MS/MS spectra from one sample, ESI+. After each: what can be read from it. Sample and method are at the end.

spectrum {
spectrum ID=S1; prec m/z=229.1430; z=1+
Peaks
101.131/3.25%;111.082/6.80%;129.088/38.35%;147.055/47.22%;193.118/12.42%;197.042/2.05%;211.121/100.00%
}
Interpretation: The ion is C12H21O4+. This scan alone may not settle the call. Some main peaks are unassigned, so the spectrum may be mixed. Observed at 7.8 min.

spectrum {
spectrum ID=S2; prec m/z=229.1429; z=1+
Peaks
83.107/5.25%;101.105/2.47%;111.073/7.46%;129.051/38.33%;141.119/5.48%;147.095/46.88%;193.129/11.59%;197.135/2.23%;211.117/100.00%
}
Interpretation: Ion formula probably C12H21O4+. This scan alone may not settle the call. Some main peaks are unassigned, so the spectrum may be mixed. Observed at 7.8 min.

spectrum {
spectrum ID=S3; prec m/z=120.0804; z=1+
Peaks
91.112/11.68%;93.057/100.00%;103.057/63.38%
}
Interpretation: Ion formula probably C8H10N+. Observed at 8.1 min.

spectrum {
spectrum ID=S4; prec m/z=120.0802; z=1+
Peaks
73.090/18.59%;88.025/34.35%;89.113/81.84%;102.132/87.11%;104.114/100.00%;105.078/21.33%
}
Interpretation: Ion formula probably C8H10N+. This scan alone may not settle the call. Some main peaks are unassigned, so the spectrum may be mixed. Observed at 8.2 min.

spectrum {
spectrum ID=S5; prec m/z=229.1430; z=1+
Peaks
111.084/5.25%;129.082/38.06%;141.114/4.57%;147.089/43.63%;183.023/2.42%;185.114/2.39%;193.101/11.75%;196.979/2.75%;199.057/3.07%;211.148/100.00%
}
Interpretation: Ion formula probably C12H21O4+. This scan alone may not settle the call. Some main peaks are unassigned, so the spectrum may be mixed. Observed at 8.2 min.

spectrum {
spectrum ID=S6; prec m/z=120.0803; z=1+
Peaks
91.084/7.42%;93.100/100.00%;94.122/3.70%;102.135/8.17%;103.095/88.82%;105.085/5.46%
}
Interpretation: Ion formula probably C8H10N+. This scan alone may not settle the call. Some main peaks are unassigned, so the spectrum may be mixed. Observed at 7.9 min.

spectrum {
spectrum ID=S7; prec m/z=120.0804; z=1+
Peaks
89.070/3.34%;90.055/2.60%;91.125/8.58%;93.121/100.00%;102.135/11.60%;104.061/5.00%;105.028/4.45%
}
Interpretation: The ion is C8H10N+. This scan alone may not settle the call. Some main peaks are unassigned, so the spectrum may be mixed. Observed at 7.8 min.

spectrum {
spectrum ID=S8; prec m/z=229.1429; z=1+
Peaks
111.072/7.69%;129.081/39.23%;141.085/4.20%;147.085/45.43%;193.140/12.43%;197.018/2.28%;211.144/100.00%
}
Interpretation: Ion formula probably C12H21O4+. This scan alone may not settle the call. Some main peaks are unassigned, so the spectrum may be mixed. Observed at 7.8 min.

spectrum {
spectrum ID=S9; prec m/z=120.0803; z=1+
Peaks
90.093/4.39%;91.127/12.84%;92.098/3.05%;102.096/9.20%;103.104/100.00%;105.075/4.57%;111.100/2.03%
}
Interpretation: Ion formula probably C8H10N+. This scan alone may not settle the call. Some main peaks are unassigned, so the spectrum may be mixed. Observed at 7.9 min.

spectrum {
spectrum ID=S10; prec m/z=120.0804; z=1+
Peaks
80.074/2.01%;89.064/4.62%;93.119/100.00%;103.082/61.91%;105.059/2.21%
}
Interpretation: Ion formula probably C8H10N+. This scan alone may not settle the call. Some main peaks are unassigned, so the spectrum may be mixed. Observed at 7.8 min.

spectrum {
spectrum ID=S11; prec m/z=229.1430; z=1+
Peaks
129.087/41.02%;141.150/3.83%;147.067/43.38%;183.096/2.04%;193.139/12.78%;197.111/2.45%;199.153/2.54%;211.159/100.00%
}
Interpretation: Ion formula probably C12H21O4+. This scan alone may not settle the call. Some main peaks are unassigned, so the spectrum may be mixed. Observed at 8.2 min.

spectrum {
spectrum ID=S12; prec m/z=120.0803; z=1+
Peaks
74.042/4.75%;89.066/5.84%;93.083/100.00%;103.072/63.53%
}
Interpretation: Ion formula probably C8H10N+. This scan alone may not settle the call. Some main peaks are unassigned, so the spectrum may be mixed. Observed at 7.9 min.

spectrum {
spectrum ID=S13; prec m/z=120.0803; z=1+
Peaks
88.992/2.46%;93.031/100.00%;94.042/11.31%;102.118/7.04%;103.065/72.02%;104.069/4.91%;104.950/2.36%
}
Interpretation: Ion formula probably C8H10N+. This scan alone may not settle the call. Some main peaks are unassigned, so the spectrum may be mixed. Observed at 8.1 min.

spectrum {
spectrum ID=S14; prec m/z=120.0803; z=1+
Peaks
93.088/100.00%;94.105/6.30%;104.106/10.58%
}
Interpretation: Ion formula probably C8H10N+. This scan alone may not settle the call. Some main peaks are unassigned, so the spectrum may be mixed. Observed at 8.0 min.

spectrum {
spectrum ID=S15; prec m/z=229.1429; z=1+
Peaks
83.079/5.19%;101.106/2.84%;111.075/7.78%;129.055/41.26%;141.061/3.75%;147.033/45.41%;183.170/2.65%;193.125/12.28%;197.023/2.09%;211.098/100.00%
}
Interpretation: Ion formula probably C12H21O4+. This scan alone may not settle the call. Some main peaks are unassigned, so the spectrum may be mixed. Observed at 7.8 min.

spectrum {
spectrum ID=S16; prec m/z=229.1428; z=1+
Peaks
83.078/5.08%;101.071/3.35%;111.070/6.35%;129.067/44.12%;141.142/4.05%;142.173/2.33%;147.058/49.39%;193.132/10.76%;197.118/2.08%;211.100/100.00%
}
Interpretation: The ion is C12H21O4+. This scan alone may not settle the call. Some main peaks are unassigned, so the spectrum may be mixed. Observed at 7.9 min.

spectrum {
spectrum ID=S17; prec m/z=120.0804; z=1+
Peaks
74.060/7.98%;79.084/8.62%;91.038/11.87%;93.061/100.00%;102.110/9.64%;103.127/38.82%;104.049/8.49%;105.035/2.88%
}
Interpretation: Ion formula probably C8H10N+. This scan alone may not settle the call. Some main peaks are unassigned, so the spectrum may be mixed. Observed at 8.1 min.

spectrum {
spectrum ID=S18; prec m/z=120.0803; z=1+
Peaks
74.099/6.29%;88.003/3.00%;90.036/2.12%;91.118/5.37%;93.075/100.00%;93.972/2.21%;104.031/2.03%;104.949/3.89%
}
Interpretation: Ion formula probably C8H10N+. This scan alone may not settle the call. Some main peaks are unassigned, so the spectrum may be mixed. Observed at 8.2 min.

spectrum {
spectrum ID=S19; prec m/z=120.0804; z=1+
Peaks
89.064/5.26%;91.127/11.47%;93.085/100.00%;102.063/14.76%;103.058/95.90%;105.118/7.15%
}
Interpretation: The ion is C8H10N+. This scan alone may not settle the call. Some main peaks are unassigned, so the spectrum may be mixed. Observed at 7.8 min.

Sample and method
Sample origin: Homo sapiens
Instrument: LTQ Orbitrap Velos (Thermo Scientific)
Material: maternal plasma
Project: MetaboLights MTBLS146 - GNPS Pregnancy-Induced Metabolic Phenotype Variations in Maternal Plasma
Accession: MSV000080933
